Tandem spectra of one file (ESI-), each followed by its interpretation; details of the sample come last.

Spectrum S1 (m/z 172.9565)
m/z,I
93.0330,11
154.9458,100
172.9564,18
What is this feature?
Likely inorganic or metal-containing ion. (p = 0.80). Elutes at 7.4 min. Energy setting: 30.

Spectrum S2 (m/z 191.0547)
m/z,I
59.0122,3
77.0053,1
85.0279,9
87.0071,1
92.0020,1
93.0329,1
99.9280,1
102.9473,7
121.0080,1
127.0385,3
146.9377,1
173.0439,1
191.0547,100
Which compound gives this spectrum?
Likely Quinic acid, O=C(O)C1(O)CC(O)C(O)C(O)C1 (C7H12O6, [M-H]-). Class: Organooxygen compounds. (p = 0.87). Elutes at 7.4 min. Energy setting: 30.
Structure candidates for C7H12O6 [M-H]-, most likely first: 0.87 Quinic acid, O=C(O)C1(O)CC(O)C(O)C(O)C1 | 0.13 something else
Fragment ions: 59.0122: C2H3O2- acetate or sugar cross-ring ion | 85.0279: C4H5O2- | 87.0071: C3H3O3- | 93.0329: C6H5O- (loss of CH6O5) | 127.0385: C6H7O3- (loss of CH2O2 + H2O) | 173.0439: C7H9O5- (loss of H2O) | 191.0547: precursor

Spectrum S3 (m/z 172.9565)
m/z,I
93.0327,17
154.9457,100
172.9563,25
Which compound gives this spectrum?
Likely inorganic or metal-containing ion. This scan alone may not settle the call. (p = 0.76). Elutes at 7.3 min. Energy setting: 30.

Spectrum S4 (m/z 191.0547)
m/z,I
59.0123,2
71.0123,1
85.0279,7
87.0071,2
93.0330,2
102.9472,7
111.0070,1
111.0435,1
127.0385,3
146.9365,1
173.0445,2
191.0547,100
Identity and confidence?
Ion formula C7H11O6-; adduct and structure open. Class: Organooxygen compounds. (p = 1.00). Elutes at 7.3 min. Energy setting: 30.
Fragment ions: 59.0123: C2H3O2- | 71.0123: C3H3O2- | 85.0279: C4H5O2- | 87.0071: C3H3O3- | 93.0330: C6H5O- (loss of CH6O5) | 111.0070: C5H3O3- (loss of C2H8O3) | 111.0435: C6H7O2- (loss of CH4O4) | 127.0385: C6H7O3- (loss of CH2O2 + H2O) | 173.0445: C7H9O5- (loss of H2O) | 191.0547: precursor

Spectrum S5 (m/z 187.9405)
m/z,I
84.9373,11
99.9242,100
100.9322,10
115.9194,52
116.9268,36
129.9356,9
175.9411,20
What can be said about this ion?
Likely inorganic or metal-containing ion. (p = 0.80). Elutes at 7.2 min. Energy setting: 30.

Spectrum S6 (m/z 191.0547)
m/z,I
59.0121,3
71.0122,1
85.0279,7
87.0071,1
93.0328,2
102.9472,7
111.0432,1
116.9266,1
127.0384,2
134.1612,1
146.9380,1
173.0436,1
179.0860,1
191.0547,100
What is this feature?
Ion formula C7H11O6-; adduct and structure open. Class: Organooxygen compounds. (p = 1.00). Elutes at 7.2 min. Energy setting: 30.
Fragment ions: 71.0122: C3H3O2- | 85.0279: C4H5O2- | 87.0071: C3H3O3- | 93.0328: C6H5O- (loss of CH6O5) | 111.0432: C6H7O2- (loss of CH4O4) | 127.0384: C6H7O3- (loss of CH2O2 + H2O) | 173.0436: C7H9O5- (loss of H2O) | 191.0547: precursor

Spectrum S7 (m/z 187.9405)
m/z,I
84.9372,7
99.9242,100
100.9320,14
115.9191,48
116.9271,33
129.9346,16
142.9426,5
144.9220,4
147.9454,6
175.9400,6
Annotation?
Likely inorganic or metal-containing ion. (p = 0.80). Elutes at 7.3 min. Energy setting: 30.

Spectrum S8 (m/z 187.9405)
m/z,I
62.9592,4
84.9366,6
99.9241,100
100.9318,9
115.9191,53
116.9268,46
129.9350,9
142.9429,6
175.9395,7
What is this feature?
Likely inorganic or metal-containing ion. (p = 0.80). Elutes at 7.4 min. Energy setting: 30.

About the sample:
Sample origin: Homo sapiens
Instrument: Thermo Q Exactive Plus Orbitrap
Study design: Jejunal lumen fluid was sampled from one human subject at about 30 minute intervals over 8 hours. Metabolite profiles across time give insight into gastrointestinal function, with diet and acetaminophen intake recorded.
Preparation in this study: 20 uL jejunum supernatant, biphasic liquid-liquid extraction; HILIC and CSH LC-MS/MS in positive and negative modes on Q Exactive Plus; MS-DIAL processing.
Time: time point 14
Material: jejunum lumen supernatant
Method: HILIC, negative mode
Run details: factor: Time point 14
Data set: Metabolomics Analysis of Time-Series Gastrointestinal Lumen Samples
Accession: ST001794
